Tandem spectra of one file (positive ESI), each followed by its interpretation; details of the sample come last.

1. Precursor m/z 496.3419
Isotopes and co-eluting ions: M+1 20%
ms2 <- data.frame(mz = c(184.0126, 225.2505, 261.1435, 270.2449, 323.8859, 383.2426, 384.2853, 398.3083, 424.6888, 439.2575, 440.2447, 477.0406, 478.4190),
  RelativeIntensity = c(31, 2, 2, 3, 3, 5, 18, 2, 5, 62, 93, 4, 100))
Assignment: Ion formula probably C24H51NO7P+. This scan alone may not settle the call. Much of the strong signal is not assigned to this ion. Observed at 89.3 min. Collision energy 35.

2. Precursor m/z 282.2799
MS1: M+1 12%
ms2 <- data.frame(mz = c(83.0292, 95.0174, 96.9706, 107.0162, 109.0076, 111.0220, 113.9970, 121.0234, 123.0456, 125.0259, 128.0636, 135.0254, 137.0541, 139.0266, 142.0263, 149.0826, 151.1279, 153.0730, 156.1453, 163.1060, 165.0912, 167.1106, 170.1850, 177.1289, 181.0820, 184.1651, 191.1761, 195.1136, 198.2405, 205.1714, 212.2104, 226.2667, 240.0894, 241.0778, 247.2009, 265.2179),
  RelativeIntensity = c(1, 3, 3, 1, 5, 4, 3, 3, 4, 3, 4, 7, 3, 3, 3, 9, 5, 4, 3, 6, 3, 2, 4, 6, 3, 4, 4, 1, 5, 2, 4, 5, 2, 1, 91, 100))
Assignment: Ion formula probably C18H36NO+. This scan alone may not settle the call. Much of the strong signal is not assigned to this ion. Observed at 89.3 min. Collision energy 35.

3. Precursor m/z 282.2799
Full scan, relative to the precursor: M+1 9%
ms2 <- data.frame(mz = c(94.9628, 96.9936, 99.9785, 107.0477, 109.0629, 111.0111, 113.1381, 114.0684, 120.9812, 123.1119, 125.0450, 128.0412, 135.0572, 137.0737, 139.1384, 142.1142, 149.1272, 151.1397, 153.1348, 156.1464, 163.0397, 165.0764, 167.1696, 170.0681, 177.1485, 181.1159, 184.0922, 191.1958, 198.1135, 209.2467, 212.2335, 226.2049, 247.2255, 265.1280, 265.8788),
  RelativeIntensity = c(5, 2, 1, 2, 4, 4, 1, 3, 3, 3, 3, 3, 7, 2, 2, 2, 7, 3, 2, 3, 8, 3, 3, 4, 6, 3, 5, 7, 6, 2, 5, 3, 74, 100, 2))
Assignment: Ion formula probably C18H36NO+. This scan alone may not settle the call. Much of the strong signal is not assigned to this ion. Observed at 89.8 min. Collision energy 35.

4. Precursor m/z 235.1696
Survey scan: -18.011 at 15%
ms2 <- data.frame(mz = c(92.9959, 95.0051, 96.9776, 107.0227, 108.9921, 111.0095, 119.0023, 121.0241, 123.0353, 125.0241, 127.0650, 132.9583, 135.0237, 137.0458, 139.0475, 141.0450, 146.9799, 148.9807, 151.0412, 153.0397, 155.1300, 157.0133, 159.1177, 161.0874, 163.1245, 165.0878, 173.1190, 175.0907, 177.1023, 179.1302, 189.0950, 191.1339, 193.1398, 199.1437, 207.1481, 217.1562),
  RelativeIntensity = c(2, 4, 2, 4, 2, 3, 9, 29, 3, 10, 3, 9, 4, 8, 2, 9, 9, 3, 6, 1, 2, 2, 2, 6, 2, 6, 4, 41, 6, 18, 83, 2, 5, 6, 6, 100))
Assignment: Formula: undetermined. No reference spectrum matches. Observed at 90.1 min. Collision energy 35.

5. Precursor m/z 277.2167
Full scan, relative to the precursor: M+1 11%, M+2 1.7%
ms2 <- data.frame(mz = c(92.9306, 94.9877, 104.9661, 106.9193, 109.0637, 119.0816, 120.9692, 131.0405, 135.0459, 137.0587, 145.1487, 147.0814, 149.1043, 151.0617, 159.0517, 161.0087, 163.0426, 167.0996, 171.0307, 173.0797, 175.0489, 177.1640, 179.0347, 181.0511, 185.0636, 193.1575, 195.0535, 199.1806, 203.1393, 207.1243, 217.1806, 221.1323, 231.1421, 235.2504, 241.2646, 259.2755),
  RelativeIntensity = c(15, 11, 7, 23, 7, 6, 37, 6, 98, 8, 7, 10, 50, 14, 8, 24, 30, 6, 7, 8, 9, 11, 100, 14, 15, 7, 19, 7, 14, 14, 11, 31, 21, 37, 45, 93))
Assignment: Formula: undetermined. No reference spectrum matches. Observed at 90.4 min. Collision energy 35.

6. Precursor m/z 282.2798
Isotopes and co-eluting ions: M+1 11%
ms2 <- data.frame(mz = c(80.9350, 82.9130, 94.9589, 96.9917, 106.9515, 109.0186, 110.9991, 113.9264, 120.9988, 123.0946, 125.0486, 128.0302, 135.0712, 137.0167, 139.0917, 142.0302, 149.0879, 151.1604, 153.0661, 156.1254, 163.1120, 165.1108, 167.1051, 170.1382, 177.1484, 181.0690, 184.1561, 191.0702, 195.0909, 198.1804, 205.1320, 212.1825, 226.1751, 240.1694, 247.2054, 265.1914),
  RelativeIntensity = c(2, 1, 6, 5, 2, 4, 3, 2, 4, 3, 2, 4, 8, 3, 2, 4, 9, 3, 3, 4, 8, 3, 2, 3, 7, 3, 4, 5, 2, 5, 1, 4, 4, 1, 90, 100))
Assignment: Ion formula probably C18H36NO+. This scan alone may not settle the call. Much of the strong signal is not assigned to this ion. Observed at 90.8 min. Collision energy 35.

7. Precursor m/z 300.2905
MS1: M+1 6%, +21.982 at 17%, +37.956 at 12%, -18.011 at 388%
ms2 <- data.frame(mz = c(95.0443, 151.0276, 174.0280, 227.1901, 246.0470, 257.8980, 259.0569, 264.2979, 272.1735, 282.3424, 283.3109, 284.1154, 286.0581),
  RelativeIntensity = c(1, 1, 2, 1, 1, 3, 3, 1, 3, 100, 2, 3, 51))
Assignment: Ion formula probably C18H38NO2+. This scan alone may not settle the call. Much of the strong signal is not assigned to this ion. Observed at 90.9 min. Collision energy 35.

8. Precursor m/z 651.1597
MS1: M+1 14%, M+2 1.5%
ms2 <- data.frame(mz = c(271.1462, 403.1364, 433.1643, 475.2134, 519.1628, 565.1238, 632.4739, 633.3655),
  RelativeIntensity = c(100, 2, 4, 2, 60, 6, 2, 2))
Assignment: Ranked ion formulas (unconfirmed): C31H33NaO12P+ 0.09. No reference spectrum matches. Observed at 93.2 min. Collision energy 35.

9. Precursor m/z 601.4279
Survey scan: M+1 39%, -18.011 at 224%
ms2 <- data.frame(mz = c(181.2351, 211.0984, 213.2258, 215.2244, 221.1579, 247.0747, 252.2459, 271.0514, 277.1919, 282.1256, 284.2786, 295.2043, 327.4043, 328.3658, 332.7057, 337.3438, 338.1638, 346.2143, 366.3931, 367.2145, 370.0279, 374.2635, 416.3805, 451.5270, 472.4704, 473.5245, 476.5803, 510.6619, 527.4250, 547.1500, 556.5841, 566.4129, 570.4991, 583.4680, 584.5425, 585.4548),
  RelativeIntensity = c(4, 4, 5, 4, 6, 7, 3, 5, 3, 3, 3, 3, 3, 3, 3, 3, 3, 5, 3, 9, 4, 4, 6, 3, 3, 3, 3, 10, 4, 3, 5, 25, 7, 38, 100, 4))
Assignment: Ion formula probably C40H57O4+. This scan alone may not settle the call. Much of the strong signal is not assigned to this ion. Observed at 93.9 min. Collision energy 35.

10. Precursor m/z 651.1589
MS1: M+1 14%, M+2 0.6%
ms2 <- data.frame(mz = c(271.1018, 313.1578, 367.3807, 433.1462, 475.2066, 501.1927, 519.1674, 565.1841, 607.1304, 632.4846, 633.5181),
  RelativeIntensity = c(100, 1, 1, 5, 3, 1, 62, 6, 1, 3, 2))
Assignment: The ion is C29H31O17+. This scan alone may not settle the call. Observed at 95.9 min. Collision energy 35.
Assigned peaks: 271.1018 C9H19O9+

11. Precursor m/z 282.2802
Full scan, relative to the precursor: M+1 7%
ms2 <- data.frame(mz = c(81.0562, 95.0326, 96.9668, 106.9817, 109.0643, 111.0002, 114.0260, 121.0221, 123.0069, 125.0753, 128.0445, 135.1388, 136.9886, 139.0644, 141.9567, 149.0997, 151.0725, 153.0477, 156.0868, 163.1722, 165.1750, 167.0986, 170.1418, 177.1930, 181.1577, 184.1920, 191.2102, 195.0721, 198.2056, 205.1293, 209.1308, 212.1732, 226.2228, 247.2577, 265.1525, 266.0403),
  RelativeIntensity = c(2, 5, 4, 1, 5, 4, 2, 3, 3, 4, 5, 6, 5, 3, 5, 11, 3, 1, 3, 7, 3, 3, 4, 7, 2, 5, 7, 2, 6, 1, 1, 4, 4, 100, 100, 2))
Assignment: Ion formula probably C18H36NO+. This scan alone may not settle the call. Much of the strong signal is not assigned to this ion. Observed at 98.5 min. Collision energy 35.

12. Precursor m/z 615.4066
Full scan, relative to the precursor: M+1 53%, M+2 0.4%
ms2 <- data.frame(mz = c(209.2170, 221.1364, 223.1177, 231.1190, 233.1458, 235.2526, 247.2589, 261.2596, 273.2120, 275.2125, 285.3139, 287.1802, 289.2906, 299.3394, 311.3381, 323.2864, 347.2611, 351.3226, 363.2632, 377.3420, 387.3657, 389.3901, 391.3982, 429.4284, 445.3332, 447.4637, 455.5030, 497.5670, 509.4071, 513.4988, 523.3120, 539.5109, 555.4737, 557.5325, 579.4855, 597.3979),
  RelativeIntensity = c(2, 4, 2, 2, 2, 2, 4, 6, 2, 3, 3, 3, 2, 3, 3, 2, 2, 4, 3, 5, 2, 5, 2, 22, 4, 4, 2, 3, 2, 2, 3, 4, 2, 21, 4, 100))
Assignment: Precursor loses H2O to 597.3979. Formula: undetermined. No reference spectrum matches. Observed at 99.1 min. Collision energy 35.

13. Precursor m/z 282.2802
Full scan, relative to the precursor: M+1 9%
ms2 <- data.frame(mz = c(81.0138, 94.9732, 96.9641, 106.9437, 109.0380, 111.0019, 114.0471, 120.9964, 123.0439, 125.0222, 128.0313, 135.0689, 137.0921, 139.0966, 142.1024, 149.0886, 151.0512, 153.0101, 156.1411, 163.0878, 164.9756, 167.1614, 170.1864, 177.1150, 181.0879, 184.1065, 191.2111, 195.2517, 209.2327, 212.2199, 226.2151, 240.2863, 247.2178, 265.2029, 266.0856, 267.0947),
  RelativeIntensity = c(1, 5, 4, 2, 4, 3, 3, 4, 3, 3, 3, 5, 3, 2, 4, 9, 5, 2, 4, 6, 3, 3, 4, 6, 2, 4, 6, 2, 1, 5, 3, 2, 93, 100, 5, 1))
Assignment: Ion formula probably C18H36NO+. This scan alone may not settle the call. Much of the strong signal is not assigned to this ion. Observed at 99.5 min. Collision energy 35.

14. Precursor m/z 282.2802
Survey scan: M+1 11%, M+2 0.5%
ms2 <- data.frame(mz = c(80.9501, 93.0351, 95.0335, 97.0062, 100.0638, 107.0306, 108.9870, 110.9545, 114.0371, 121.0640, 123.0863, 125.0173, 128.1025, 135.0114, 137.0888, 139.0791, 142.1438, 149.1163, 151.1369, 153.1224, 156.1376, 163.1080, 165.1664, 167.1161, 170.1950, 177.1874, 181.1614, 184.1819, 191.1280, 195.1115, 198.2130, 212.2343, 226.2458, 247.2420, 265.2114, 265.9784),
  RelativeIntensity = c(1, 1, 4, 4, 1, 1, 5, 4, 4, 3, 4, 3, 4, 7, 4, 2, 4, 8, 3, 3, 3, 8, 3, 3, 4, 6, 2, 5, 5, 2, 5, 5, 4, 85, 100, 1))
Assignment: Ion formula probably C18H36NO+. This scan alone may not settle the call. Much of the strong signal is not assigned to this ion. Observed at 100.1 min. Collision energy 35.

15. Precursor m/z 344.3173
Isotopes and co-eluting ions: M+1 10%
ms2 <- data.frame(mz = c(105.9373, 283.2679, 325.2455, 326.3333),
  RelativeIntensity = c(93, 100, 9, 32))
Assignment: The ion is C20H42NO3+. This scan alone may not settle the call. Much of the strong signal is not assigned to this ion. Observed at 100.6 min. Collision energy 35.

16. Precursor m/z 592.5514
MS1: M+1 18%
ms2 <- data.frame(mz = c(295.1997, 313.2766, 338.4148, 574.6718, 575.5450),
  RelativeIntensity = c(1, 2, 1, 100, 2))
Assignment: Reads as inorganic or metal-containing ion. Observed at 101.1 min. Collision energy 35.

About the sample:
Listed for the study as a whole: Petroselinum crispum, blank sample
Acquired on: LTQ-FT (Thermo Fisher Scientific)
This injection: organism: Petroselinum crispum; cultivar: Paramount; tissue: shoot; treatment: cultivation shelf grown, 15N labeled
Data set: LC-MS analysis of parsley
Repository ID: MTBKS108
